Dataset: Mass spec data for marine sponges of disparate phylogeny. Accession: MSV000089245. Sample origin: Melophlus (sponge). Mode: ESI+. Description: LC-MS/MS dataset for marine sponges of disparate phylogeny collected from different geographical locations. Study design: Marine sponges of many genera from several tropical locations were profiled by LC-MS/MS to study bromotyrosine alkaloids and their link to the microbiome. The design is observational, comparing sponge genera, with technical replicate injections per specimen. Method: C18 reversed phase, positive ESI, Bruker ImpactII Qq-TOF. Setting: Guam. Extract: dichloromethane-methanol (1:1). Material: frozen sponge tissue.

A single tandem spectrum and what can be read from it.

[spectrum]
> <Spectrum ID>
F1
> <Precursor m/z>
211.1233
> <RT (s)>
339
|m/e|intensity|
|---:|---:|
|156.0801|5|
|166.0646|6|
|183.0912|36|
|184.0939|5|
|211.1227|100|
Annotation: Tentative composition C14H15N2+.
Peak formulas, by exact mass: 156.0801 C11H10N+ (C3H5N lost); 166.0646 C12H8N+ (C2H7N lost); 183.0912 C12H11N2+ (C2H4 lost); 211.1227 precursor
